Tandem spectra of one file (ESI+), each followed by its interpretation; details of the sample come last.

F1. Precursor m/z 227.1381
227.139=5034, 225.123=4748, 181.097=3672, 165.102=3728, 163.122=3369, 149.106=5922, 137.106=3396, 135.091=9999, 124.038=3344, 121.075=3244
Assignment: Likely formula C11H18N2O3 ([M+H]+, ion C11H19N2O3+). This scan alone may not settle the call. Elutes at 22 s.
Peak formulas, by exact mass: 121.075 = C7H9N2+; 124.038 = C6H6NO2+; 137.106 = C8H13N2+ loss of C3H6O3; 149.106 = C9H13N2+ loss of C2H6O3; 163.122 = C10H15N2+ loss of CH2O2 + H2O; 165.102 = C9H13N2O+ loss of C2H6O2; 181.097 = C9H13N2O2+ loss of C2H6O; 227.139 = precursor

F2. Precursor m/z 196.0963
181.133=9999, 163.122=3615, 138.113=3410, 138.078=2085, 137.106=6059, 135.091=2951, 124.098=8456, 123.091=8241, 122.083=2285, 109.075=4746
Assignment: Tentative composition C10H14NO3+. This ion alone may not settle the call. Much of the strong signal is not assigned to this ion. Elutes at 25 s.

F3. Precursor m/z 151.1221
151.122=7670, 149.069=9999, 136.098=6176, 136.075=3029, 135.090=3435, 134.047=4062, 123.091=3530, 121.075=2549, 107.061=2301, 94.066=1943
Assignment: Likely formula C9H14N2 ([M+H]+, ion C9H15N2+). Elutes at 28 s.

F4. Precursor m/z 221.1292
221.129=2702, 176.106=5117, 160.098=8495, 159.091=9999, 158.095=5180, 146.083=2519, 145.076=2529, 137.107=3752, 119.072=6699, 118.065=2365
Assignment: Tentative composition C12H17N2O2+. This scan alone may not settle the call. Elutes at 44 s.
Peak formulas, by exact mass: 118.065 = C8H8N+; 137.107 = C8H13N2+ loss of C4H4O2; 145.076 = C9H9N2+ loss of C3H8O2; 158.095 = C11H12N+ loss of CH5NO2; 159.091 = C10H11N2+ loss of C2H6O2; 176.106 = C11H14NO+ loss of CH3NO; 221.129 = precursor

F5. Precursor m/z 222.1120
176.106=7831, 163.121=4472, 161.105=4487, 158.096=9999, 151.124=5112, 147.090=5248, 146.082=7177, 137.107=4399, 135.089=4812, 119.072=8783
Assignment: Likely formula C12H15NO3 ([M+H]+, ion C12H16NO3+). Elutes at 46 s.

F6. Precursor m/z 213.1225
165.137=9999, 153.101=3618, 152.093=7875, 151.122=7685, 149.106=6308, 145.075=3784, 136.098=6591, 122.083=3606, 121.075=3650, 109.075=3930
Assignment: Likely formula C10H16N2O3 ([M+H]+, ion C10H17N2O3+). Elutes at 50 s.
Peak formulas, by exact mass: 109.075 = C6H9N2+; 121.075 = C7H9N2+ loss of C3H8O3; 145.075 = C9H9N2+ loss of CH8O3; 149.106 = C9H13N2+ loss of CH2O2 + H2O; 151.122 = C9H15N2+ loss of CH2O3; 153.101 = C8H13N2O+ loss of C2H4O2

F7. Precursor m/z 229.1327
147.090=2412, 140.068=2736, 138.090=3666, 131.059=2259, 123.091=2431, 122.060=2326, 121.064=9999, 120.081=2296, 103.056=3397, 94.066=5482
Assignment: Tentative composition C14H17N2O+. Elutes at 51 s.
Peak formulas, by exact mass: 94.066 = C6H8N+; 120.081 = C8H10N+; 121.064 = C8H9O+; 122.060 = C7H8NO+; 123.091 = C7H11N2+; 131.059 = C8H7N2+ loss of C6H10O; 138.090 = C8H12NO+ loss of C6H5N
Ranked candidates for C14H16N2O [M+H]+: COc1ccc(C2NCCn3cccc32)cc1 0.38; 4-[2-(pyridin-3-ylmethylamino)ethyl]phenol, Oc1ccc(CCNCc2cccnc2)cc1 0.05; not listed 0.57

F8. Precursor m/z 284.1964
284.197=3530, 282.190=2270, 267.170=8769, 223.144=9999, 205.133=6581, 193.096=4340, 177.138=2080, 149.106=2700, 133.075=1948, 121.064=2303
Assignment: Tentative composition C14H26N3O3+. Elutes at 52 s.
Peak formulas, by exact mass: 121.064 = C8H9O+; 133.075 = C8H9N2+; 149.106 = C9H13N2+; 177.138 = C11H17N2+; 205.133 = C12H17N2O+ loss of C2H9NO2; 223.144 = C12H19N2O2+ loss of C2H7NO; 267.170 = C14H23N2O3+ loss of NH3

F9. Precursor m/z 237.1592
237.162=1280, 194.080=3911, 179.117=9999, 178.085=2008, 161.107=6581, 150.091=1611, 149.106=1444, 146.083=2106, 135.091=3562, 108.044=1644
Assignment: Tentative composition C13H21N2O2+. This scan alone may not settle the call. Elutes at 52 s.
Peak formulas, by exact mass: 108.044 = C6H6NO+; 149.106 = C9H13N2+ loss of C4H8O2; 150.091 = C9H12NO+ loss of C4H9NO; 161.107 = C10H13N2+ loss of C3H8O2; 178.085 = C10H12NO2+ loss of C3H9N; 179.117 = C10H15N2O+ loss of C3H6O
Ranked candidates for C13H20N2O2 [M+H]+: N-(4-aminobutyl)-3-(4-hydroxyphenyl)propanimidic acid, NCCCCNC(=O)CCc1ccc(O)cc1 0.39; not listed 0.61

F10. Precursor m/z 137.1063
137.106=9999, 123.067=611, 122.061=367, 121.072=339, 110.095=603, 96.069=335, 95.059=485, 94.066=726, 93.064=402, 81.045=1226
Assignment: Likely formula C8H12N2 ([M+H]+, ion C8H13N2+). Elutes at 70 s.
Peak formulas, by exact mass: 81.045 = C4H5N2+ loss of C4H8; 94.066 = C6H8N+ loss of C2H5N; 95.059 = C5H7N2+ loss of C3H6; 110.095 = C7H12N+ loss of HCN; 137.106 = precursor

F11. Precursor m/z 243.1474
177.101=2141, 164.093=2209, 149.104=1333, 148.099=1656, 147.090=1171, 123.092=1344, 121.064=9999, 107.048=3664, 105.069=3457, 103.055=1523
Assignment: Tentative composition C15H19N2O+. Elutes at 85 s.
Peak formulas, by exact mass: 103.055 = C8H7+; 105.069 = C8H9+; 107.048 = C7H7O+; 121.064 = C8H9O+; 123.092 = C7H11N2+; 177.101 = C10H13N2O+ loss of C5H6

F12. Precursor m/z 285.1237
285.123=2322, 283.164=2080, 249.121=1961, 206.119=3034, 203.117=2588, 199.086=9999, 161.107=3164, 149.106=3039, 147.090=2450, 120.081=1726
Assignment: Small ions: 120.081 C8H10N+. Possible markers: 120.081 (phenylalanine immonium). Tentative formulas, best first: C16H17N2O3+ (77% of fragment height). Elutes at 86 s.

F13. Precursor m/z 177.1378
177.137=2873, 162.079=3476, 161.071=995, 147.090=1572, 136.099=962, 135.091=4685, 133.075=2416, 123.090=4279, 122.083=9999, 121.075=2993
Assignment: Likely formula C11H16N2 ([M+H]+, ion C11H17N2+). Elutes at 88 s.
Peak formulas, by exact mass: 121.075 = C7H9N2+ loss of C4H8; 123.090 = C7H11N2+ loss of C4H6; 133.075 = C8H9N2+ loss of C3H8; 177.137 = precursor

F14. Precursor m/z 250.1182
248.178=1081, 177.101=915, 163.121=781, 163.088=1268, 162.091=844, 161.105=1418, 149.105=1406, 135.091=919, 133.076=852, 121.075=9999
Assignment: Tentative composition C12H16N3O3+. Elutes at 96 s.
Peak formulas, by exact mass: 121.075 = C7H9N2+; 133.076 = C8H9N2+; 149.105 = C9H13N2+; 161.105 = C10H13N2+ loss of C2H3NO3; 162.091 = C10H12NO+ loss of C2H4N2O2; 163.121 = C10H15N2+ loss of C2HNO3; 177.101 = C10H13N2O+ loss of C2H3NO2

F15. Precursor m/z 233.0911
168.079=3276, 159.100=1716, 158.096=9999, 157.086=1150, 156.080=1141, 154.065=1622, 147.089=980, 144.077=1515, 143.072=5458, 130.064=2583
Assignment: Tentative composition C12H13N2O3+. Elutes at 113 s.
Peak formulas, by exact mass: 130.064 = C9H8N+; 154.065 = C11H8N+ loss of CH5NO3; 156.080 = C11H10N+ loss of CH3NO3; 158.096 = C11H12N+ loss of CHNO3

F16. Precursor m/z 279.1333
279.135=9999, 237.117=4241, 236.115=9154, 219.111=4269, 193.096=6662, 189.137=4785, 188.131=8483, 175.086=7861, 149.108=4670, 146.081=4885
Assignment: Precursor loses C2H4O2 to 219.111. Tentative formulas, best first: C14H19N2O4+ (73% of fragment height). If right, neutral C14H18N2O4, [M+H]+. If C14H19N2O4+: assigned ions: 219.111 C12H15N2O2+, 193.096 C10H13N2O2+, 189.137 C12H17N2+, 175.086 C10H11N2O+, 149.108 C9H13N2+, 146.081 C6H12NO3+. Elutes at 126 s.

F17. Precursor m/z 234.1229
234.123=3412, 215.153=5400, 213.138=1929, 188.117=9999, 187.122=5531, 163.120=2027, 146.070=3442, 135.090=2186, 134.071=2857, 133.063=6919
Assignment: Tentative composition C12H16N3O2+. Elutes at 174 s.
Peak formulas, by exact mass: 133.063 = C9H9O+; 134.071 = C7H8N3+; 146.070 = C8H8N3+ loss of C4H8O2; 188.117 = C11H14N3+ loss of CH2O2; 234.123 = precursor
Ranked candidates for C12H15N3O2 [M+H]+: CC(C)C(Nc1nc2ccccc2[nH]1)C(=O)O (in silico) 0.10; not listed 0.90

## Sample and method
Species: Solanum tuberosum
MS platform: maXis
Preparation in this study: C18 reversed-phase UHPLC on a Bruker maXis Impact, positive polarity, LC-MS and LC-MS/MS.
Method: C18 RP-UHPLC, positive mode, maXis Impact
Project: Food potato 2018
